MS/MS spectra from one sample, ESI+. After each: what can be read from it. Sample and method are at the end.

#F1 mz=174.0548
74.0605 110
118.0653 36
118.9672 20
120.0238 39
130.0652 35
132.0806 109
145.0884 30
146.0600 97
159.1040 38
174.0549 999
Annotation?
C10H8NO2+; most likely C10H7NO2 as [M+H]+. No structure assigned. Retention 19 s.

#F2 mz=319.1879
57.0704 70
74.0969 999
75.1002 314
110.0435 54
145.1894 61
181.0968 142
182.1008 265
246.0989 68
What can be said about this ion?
Low-mass fragments fit 74.0969 C4H12N+, 57.0704 C4H9+. No confident formula. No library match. Retention 22 s.

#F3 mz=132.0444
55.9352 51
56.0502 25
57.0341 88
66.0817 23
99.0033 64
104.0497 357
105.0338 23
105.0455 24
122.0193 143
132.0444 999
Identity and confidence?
Neutral losses: CO to 104.0497. Low-mass fragments fit 104.0497 C7H6N+. No confident formula. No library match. Retention 33 s.

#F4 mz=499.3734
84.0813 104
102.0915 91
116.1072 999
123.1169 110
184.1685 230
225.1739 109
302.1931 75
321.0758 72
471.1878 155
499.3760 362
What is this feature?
Low-mass fragments fit 123.1169 C9H15+, 116.1072 C6H14NO+, 102.0915 C5H12NO+, 84.0813 C5H10N+. Candidate ion formulas, none certain: C27H51N2O6+, score 0.23. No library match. Retention 35 s.

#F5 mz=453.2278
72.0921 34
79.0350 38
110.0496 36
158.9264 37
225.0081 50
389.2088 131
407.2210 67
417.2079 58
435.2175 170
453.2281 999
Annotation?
Neutral losses: H2O to 435.2175, 2 H2O to 417.2079. No confident formula. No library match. Retention 36 s.

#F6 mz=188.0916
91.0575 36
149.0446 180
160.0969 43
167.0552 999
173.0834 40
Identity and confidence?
Reads as siloxane background ion. (p = 0.95). Retention 39 s.

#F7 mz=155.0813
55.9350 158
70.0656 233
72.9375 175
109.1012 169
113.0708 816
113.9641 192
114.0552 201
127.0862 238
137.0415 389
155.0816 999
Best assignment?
The ion is C7H11N2O2+. Retention 57 s.

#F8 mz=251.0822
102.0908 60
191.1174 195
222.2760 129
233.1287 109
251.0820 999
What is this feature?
The ion is C10H16N2NaO2S+. Another ion of the same compound would help confirm this. Retention 60 s.

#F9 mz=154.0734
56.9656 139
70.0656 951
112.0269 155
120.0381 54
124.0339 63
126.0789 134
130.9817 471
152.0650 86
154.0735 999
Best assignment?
Neutral losses: CO to 126.0789, C3H6 to 112.0269. No confident formula. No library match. Retention 84 s.

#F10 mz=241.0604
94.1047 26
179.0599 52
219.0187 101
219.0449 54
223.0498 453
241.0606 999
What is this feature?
Ion formula probably C13H9N2O3+. (p = 0.68). Retention 91 s.
Possible structures for C13H8N2O3 [M+H]+ (probability): 28% 2-Hydroxyphenanzine-1-Carboxylic acid, O=C(O)c1c(O)ccc2nc3ccccc3nc12; 5% 6-hydroxyphenazine-1-carboxylic acid, O=C(O)c1cccc2nc3c(O)cccc3nc12; 67% other
Peak formulas, by exact mass: 241.0606 = C13H9N2O3+ precursor; 223.0498 = C13H7N2O2+ (H2O lost); 179.0599 = C12H7N2+ (CH2O3 lost)

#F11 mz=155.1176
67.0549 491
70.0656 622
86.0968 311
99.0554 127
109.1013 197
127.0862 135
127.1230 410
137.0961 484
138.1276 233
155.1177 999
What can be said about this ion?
C8H15N2O+; most likely C8H14N2O as [M+H]+. No structure assigned. (p = 0.74). Retention 91 s.
Peak formulas, by exact mass: 155.1177 = C8H15N2O+ precursor; 127.1230 = C7H15N2+ (CO lost); 127.0862 = C6H11N2O+ (C2H4 lost); 99.0554 = C4H7N2O+ (C4H8 lost); 86.0968 = C5H12N+ (C3H3NO lost); 70.0656 = C4H8N+ (C4H7NO lost); 67.0549 = C5H7+ (C3H8N2O lost)

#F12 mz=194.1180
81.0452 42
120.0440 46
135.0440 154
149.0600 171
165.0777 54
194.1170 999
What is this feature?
Neutral losses: C2H7N to 149.0600, C3H9N to 135.0440. No confident formula. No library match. Retention 94 s.

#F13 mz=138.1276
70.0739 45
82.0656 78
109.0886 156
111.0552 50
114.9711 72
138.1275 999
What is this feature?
C9H16N+; most likely C9H15N as [M+H]+. No structure assigned. (p = 0.78). Retention 96 s.
Possible structures for C9H15N [M+H]+ (probability): 6% CCC=CN1C=CCCC1 (in silico); 4% 1-ethyl-2,3,5,6-tetrahydro-1H-pyrrolizine, CCC1CCN2CCC=C12; 3% 4-methyl-2,3-dimethylidenehexan-1-imine, C=C(C=N)C(=C)C(C)CC; 87% other
Peak formulas, by exact mass: 138.1275 = C9H16N+ precursor; 82.0656 = C5H8N+ (C4H8 lost)

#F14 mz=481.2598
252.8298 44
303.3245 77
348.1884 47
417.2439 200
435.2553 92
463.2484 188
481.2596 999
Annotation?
Neutral losses: CH2O2 to 435.2553, CH2O2 + H2O to 417.2439. Candidate ion formulas, none certain: C24H42NaO6S+, score 0.09. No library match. Retention 96 s.

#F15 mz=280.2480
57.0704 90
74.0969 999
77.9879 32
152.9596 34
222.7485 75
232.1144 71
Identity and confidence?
Low-mass fragments fit 74.0969 C4H12N+, 57.0704 C4H9+. No confident formula. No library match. Retention 137 s.

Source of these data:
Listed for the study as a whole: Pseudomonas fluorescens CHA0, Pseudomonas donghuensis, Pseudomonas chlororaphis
Instrument: Q Exactive HF
Study design: Three plant-growth-promoting Pseudomonas strains and their Tn5 mutants were extracted with dichloromethane and profiled by LC-MS/MS. The design compares mutants with wild types to identify metabolites controlled by the GacS/GacA two-component system.
Preparation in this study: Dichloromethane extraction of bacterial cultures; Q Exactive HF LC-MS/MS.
Sample metadata: extract: dichloromethane
Project: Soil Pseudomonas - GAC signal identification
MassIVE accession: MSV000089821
